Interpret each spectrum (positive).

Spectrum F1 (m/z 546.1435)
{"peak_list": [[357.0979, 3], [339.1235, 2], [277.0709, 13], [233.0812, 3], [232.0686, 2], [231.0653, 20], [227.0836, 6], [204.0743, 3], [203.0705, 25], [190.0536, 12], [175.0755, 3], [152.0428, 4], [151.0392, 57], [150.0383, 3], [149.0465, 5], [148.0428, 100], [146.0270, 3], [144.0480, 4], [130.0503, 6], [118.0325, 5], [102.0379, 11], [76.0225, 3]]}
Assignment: Ion formula probably C26H28NO10S+. Confidence 0.61. RT 7.1 min.
Peak assignments: 102.0379 C4H8NS+; 118.0325 C4H8NOS+; 130.0503 C5H8NO3+; 148.0428 C5H10NO2S+; 151.0392 C8H7O3+; 190.0536 C7H12NO3S+; 203.0705 C12H11O3+; 231.0653 C13H11O4+; 277.0709 C14H13O6+

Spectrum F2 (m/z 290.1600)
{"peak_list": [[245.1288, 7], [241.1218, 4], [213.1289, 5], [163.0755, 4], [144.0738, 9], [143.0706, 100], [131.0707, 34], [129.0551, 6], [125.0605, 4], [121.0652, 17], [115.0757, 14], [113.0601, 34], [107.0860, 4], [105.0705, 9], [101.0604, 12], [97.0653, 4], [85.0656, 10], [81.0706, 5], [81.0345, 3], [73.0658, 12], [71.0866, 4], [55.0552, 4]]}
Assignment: C13H24NO6+; most likely C13H20O6 as [M+NH4]+. No structure assigned. Confidence 0.76. RT 7.2 min.
Peak assignments: 73.0658 C4H9O+; 81.0706 C6H9+; 85.0656 C5H9O+; 101.0604 C5H9O2+; 105.0705 C8H9+; 107.0860 C8H11+; 113.0601 C6H9O2+; 115.0757 C6H11O2+; 121.0652 C8H9O+; 129.0551 C6H9O3+; 131.0707 C6H11O3+; 143.0706 C7H11O3+; 163.0755 C10H11O2+

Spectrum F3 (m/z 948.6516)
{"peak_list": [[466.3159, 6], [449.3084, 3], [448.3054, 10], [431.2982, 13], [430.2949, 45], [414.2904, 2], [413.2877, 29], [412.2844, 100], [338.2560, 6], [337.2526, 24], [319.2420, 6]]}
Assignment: [2M+NH4]+ of C26H43NO6; probably glycocholic acid, CC(CCC(=O)NCC(=O)O)C1CCC2C3C(O)CC4CC(O)CCC4(C)C3CC(O)C12C or a near isomer. Class: Steroids and steroid derivatives. Another ion of the same compound would help confirm this. Confidence 0.90. RT 7.2 min.
Peak assignments: 319.2420 C24H31+; 412.2844 C26H38NO3+; 430.2949 C26H40NO4+

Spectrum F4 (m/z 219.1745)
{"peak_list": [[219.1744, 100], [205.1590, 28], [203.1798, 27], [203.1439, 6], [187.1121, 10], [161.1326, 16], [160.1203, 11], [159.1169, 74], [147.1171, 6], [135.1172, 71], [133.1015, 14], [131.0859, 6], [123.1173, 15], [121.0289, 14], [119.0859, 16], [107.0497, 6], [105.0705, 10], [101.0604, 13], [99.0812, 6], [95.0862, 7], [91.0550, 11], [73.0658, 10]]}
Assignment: Ion formula probably C15H23O+. Confidence 0.78. RT 7.1 min.
Peak assignments: 73.0658 C4H9O+; 91.0550 C7H7+; 95.0862 C7H11+; 99.0812 C6H11O+; 105.0705 C8H9+; 107.0497 C7H7O+; 119.0859 C9H11+; 123.1173 C9H15+ loss of C6H8O; 131.0859 C10H11+ loss of C5H12O; 133.1015 C10H13+ loss of C5H10O; 135.1172 C10H15+ loss of C5H8O; 147.1171 C11H15+ loss of C4H8O; 159.1169 C12H15+ loss of C3H8O; 161.1326 C12H17+ loss of C3H6O; 203.1439 C14H19O+ loss of CH4; 205.1590 C14H21O+ loss of CH2; 219.1744 C15H23O+ (precursor)

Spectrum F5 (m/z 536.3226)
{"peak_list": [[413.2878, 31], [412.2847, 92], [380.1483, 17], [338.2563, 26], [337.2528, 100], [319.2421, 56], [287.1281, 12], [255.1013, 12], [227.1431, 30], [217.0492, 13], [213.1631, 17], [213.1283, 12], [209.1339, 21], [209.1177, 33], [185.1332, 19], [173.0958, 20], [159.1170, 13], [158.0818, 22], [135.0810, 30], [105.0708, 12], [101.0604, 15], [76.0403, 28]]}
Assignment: By mass alone: 159.1170 C12H15+, 158.0818 C7H12NO3+, 135.0810 C9H11O+, 105.0708 C8H9+, 101.0604 C5H9O2+, 76.0403 C2H6NO2+. Formula: undetermined. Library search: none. RT 7.1 min.

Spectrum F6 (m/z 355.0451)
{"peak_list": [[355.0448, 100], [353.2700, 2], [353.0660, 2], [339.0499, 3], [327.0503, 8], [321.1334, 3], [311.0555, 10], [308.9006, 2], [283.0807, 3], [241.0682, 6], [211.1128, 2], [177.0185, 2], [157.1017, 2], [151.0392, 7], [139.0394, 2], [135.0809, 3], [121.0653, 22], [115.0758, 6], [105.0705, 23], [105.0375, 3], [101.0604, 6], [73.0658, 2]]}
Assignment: Mass differences fit CO to 327.0503, CO2 to 311.0555. Formula candidates: C18H11O8+, score 0.84. Assuming C18H11O8+: fragments: 327.0503 C17H11O7+, 311.0555 C17H11O6+, 177.0185 C9H5O4+. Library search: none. RT 7.1 min.

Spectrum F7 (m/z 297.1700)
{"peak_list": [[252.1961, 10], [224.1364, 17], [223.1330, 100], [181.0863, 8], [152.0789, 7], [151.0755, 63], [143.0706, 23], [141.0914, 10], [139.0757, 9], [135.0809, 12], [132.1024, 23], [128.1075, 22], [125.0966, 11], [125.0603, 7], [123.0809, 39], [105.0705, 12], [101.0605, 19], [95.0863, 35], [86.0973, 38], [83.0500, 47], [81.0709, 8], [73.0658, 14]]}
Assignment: By mass alone: 143.0706 C7H11O3+, 141.0914 C8H13O2+, 135.0809 C9H11O+, 132.1024 C6H14NO2+, 128.1075 C7H14NO+, 125.0966 C8H13O+, 125.0603 C7H9O2+, 123.0809 C8H11O+, 105.0705 C8H9+, 101.0605 C5H9O2+, 95.0863 C7H11+, 86.0973 C5H12N+, 83.0500 C5H7O+, 81.0709 C6H9+, 73.0658 C4H9O+. Commonly read as 86.0973 (leucine or isoleucine immonium), though other structures fit. Formula: undetermined. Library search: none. RT 7.1 min.

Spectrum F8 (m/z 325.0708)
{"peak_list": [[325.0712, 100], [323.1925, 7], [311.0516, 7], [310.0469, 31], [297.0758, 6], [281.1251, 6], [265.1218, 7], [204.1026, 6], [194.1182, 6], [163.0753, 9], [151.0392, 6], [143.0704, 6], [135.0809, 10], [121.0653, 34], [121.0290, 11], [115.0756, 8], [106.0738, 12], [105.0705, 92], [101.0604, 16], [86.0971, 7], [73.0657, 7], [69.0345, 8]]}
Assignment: Ion formula probably C18H13O6+. Another ion of the same compound would help confirm this. RT 7.2 min.

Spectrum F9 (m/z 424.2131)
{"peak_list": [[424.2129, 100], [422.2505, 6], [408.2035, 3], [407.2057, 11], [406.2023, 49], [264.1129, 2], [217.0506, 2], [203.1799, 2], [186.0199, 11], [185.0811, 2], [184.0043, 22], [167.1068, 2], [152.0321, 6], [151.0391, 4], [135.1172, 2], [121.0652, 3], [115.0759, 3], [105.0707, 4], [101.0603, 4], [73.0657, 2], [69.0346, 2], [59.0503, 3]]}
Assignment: Formula candidates: C25H30NO5+, score 0.74; C20H35NNaO5S+, score 0.12. Assuming C25H30NO5+: assigned ions: 406.2023 C25H28NO4+, 203.1799 C15H23+, 167.1068 C10H15O2+, 151.0391 C8H7O3+, 135.1172 C10H15+, 121.0652 C8H9O+, 115.0759 C6H11O2+, 105.0707 C8H9+, 101.0603 C5H9O2+, 73.0657 C4H9O+, 59.0503 C3H7O+. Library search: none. RT 7.1 min.

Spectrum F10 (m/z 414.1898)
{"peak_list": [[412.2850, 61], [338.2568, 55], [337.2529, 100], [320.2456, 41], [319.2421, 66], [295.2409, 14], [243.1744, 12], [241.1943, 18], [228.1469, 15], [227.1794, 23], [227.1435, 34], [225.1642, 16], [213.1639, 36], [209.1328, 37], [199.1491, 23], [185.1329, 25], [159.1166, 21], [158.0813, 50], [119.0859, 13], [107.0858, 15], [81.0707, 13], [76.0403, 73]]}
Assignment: C23H28NO6+; most likely C23H27NO6 as [M+H]+. No structure assigned. A better scan would help confirm this. Confidence 0.71. RT 7.2 min.
Peak assignments: 76.0403 C2H6NO2+; 81.0707 C6H9+; 107.0858 C8H11+; 119.0859 C9H11+; 158.0813 C7H12NO3+; 159.1166 C12H15+; 185.1329 C14H17+; 199.1491 C15H19+; 209.1328 C16H17+; 213.1639 C16H21+; 225.1642 C17H21+; 227.1435 C16H19O+; 227.1794 C17H23+; 243.1744 C17H23O+

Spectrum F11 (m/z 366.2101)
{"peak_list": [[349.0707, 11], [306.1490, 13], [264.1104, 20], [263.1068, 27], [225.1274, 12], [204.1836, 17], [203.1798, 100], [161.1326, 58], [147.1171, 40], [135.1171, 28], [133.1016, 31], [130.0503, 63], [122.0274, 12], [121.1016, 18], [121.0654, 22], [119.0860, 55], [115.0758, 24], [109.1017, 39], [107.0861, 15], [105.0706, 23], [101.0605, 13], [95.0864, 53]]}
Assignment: Ion formula probably C20H32NO3S+. Confidence 0.65. RT 7.2 min.
Peak assignments: 95.0864 C7H11+; 101.0605 C5H9O2+; 105.0706 C8H9+; 107.0861 C8H11+; 109.1017 C8H13+; 115.0758 C6H11O2+; 119.0860 C9H11+; 121.0654 C8H9O+; 121.1016 C9H13+; 122.0274 C3H8NO2S+; 130.0503 C5H8NO3+; 133.1016 C10H13+; 135.1171 C10H15+; 147.1171 C11H15+; 161.1326 C12H17+; 203.1798 C15H23+

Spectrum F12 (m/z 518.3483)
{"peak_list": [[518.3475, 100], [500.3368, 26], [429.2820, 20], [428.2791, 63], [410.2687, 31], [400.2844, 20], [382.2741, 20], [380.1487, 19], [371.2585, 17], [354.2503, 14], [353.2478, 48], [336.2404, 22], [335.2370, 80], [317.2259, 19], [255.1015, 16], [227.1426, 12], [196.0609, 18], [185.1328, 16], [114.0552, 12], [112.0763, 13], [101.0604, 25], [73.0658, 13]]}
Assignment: By mass alone: 114.0552 C5H8NO2+, 112.0763 C6H10NO+, 101.0604 C5H9O2+, 73.0658 C4H9O+. Formula: undetermined. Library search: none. RT 7.2 min.

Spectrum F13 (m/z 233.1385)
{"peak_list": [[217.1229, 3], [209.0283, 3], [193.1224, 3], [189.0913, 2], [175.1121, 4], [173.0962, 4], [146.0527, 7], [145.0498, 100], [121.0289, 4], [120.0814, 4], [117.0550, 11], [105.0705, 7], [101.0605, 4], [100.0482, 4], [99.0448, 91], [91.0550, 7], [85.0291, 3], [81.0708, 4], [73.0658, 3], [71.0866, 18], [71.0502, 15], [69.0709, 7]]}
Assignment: C11H21O5+; most likely C11H20O5 as [M+H]+. No structure assigned. Confidence 0.78. RT 7.1 min.
Peak assignments: 69.0709 C5H9+; 71.0502 C4H7O+; 71.0866 C5H11+; 81.0708 C6H9+; 91.0550 C7H7+; 99.0448 C5H7O2+; 105.0705 C8H9+; 117.0550 C5H9O3+; 121.0289 C7H5O2+; 145.0498 C6H9O4+ loss of C5H12O

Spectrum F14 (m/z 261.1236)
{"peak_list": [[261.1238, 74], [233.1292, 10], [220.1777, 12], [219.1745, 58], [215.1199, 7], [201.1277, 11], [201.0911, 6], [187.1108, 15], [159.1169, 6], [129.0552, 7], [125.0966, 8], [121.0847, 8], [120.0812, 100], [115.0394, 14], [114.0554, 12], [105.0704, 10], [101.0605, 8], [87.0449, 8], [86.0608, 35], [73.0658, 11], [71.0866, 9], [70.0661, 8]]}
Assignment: [M+H]+ of C14H16N2O3; a weak lead is cyclo(Phe-4-Hyp), O=C1C(Cc2ccccc2)N=C(O)C2CC(O)CN12 or something close to it. Confidence 0.52. RT 7.2 min.
Possible structures for C14H16N2O3 [M+H]+ (probability): 0.16 cyclo(Phe-4-Hyp), O=C1C(Cc2ccccc2)N=C(O)C2CC(O)CN12; 0.07 cyclo(-L-Phe-D-6-Hyp), O=C1C(Cc2ccccc2)N=C(O)C2(O)CCCN12; 0.77 something else
Peak assignments: 70.0661 C4H8N+; 71.0866 C5H11+; 73.0658 C4H9O+; 86.0608 C4H8NO+; 87.0449 C4H7O2+; 101.0605 C5H9O2+; 105.0704 C8H9+; 114.0554 C5H8NO2+; 115.0394 C5H7O3+; 120.0812 C8H10N+; 125.0966 C8H13O+; 129.0552 C6H9O3+; 159.1169 C12H15+; 201.0911 C13H13O2+ loss of CH4N2O; 233.1292 C13H17N2O2+ loss of CO; 261.1238 C14H17N2O3+ (precursor)

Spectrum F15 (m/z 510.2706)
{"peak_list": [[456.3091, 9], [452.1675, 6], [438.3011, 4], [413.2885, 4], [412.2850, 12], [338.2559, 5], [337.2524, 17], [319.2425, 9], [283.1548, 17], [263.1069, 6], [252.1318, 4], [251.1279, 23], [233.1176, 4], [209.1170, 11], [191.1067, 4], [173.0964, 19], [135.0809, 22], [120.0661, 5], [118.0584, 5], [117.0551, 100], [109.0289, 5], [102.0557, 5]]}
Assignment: Formula candidates: C26H40NO9+, score 0.62. Assuming C26H40NO9+: main product ions: 337.2524 C24H33O+, 319.2425 C24H31+, 283.1548 C15H23O5+, 263.1069 C18H15O2+, 251.1279 C14H19O4+, 233.1176 C14H17O3+, 209.1170 C12H17O3+, 191.1067 C12H15O2+, 173.0964 C12H13O+, 135.0809 C9H11O+, 117.0551 C5H9O3+, 109.0289 C6H5O2+. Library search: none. RT 7.2 min.

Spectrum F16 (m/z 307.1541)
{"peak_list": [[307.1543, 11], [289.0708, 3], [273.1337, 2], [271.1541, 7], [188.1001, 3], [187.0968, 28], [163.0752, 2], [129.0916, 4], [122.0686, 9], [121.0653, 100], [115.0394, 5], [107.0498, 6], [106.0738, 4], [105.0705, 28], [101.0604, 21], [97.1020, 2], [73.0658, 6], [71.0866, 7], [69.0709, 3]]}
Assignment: C17H23O5+; most likely C17H22O5 as [M+H]+. No structure assigned. Confidence 0.83. RT 7.1 min.
Peak assignments: 71.0866 C5H11+; 73.0658 C4H9O+; 101.0604 C5H9O2+; 105.0705 C8H9+; 107.0498 C7H7O+; 115.0394 C5H7O3+; 121.0653 C8H9O+; 129.0916 C7H13O2+; 187.0968 C9H15O4+; 307.1543 C17H23O5+ (precursor)

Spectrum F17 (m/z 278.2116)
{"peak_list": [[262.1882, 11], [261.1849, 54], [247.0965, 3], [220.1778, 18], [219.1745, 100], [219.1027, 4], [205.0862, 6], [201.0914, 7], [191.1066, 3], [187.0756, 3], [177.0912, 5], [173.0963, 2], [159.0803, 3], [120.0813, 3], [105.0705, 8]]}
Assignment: Ion formula probably C17H28NO2+. Confidence 0.80. RT 7.1 min.
Peak assignments: 105.0705 C8H9+; 177.0912 C11H13O2+; 219.1745 C15H23O+ loss of C2H5NO; 261.1849 C17H25O2+ loss of NH3

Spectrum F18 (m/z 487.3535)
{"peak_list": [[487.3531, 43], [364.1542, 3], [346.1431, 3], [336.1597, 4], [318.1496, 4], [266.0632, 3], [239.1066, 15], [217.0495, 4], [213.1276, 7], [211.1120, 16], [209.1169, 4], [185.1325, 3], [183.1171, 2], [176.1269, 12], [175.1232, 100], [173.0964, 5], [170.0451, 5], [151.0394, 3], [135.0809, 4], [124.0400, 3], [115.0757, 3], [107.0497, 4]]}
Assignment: Formula candidates: C29H47N2O4+, score 0.31. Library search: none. RT 7.1 min.

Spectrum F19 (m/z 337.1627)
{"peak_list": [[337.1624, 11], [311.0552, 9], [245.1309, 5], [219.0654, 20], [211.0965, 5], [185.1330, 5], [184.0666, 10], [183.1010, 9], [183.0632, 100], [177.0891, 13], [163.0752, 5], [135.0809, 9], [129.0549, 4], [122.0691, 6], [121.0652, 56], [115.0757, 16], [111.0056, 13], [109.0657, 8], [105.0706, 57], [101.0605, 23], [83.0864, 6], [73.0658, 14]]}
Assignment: By mass alone: 135.0809 C9H11O+, 121.0652 C8H9O+, 115.0757 C6H11O2+, 109.0657 C7H9O+, 105.0706 C8H9+, 101.0605 C5H9O2+, 83.0864 C6H11+, 73.0658 C4H9O+. Formula: undetermined. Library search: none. RT 7.1 min.

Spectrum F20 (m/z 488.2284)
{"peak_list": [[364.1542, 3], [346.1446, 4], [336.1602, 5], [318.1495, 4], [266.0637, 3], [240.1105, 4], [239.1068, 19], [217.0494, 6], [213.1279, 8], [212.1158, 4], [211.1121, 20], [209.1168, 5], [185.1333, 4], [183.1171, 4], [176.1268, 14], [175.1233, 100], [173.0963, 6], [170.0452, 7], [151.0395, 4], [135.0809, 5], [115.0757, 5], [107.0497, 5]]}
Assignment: Ion formula probably C26H34NO8+. Another ion of the same compound would help confirm this. RT 7.1 min.

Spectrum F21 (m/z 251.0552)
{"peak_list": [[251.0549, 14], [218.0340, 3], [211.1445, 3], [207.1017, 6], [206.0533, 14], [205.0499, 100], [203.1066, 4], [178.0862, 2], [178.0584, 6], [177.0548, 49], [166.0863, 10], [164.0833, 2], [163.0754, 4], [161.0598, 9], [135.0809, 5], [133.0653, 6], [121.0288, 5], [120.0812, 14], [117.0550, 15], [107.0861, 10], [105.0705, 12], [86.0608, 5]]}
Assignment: Mass differences fit CH2O2 to 205.0499, C2H2O3 to 177.0548. Formula candidates: C12H11O6+, score 0.86. The first would be C12H10O6 as [M+H]+. Assuming C12H11O6+: peaks explained: 205.0499 C11H9O4+, 177.0548 C10H9O3+, 163.0754 C10H11O2+, 161.0598 C10H9O2+, 135.0809 C9H11O+, 133.0653 C9H9O+, 121.0288 C7H5O2+, 105.0705 C8H9+. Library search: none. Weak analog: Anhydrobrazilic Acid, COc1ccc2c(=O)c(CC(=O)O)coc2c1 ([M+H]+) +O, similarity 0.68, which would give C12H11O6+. RT 7.1 min.

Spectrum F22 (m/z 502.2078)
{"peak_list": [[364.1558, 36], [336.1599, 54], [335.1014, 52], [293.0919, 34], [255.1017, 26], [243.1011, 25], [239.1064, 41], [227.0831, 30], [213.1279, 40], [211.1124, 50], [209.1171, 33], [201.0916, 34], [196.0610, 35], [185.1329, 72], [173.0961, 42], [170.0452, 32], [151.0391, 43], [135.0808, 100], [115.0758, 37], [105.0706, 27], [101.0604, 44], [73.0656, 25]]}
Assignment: Formula candidates: C26H32NO9+, score 0.72. Assuming C26H32NO9+: main product ions: 364.1558 C22H22NO4+, 336.1599 C21H22NO3+, 255.1017 C16H15O3+, 239.1064 C16H15O2+, 213.1279 C15H17O+, 211.1124 C15H15O+, 209.1171 C12H17O3+, 201.0916 C13H13O2+, 196.0610 C9H10NO4+, 185.1329 C14H17+, 173.0961 C12H13O+, 170.0452 C7H8NO4+, 151.0391 C8H7O3+, 135.0808 C9H11O+, 115.0758 C6H11O2+, 105.0706 C8H9+, 101.0604 C5H9O2+, 73.0656 C4H9O+. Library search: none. RT 7.1 min.

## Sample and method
Species: Fusarium fujikuroi
MS platform: Q Exactive
Study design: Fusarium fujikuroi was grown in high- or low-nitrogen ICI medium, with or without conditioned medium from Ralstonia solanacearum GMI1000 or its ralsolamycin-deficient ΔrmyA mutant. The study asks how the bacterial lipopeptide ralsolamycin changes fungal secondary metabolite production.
This injection: treatment: unconditioned medium control; material: culture extract; medium: low-nitrogen ICI medium (6 mM NH4NO3)
Dataset: Fusarium
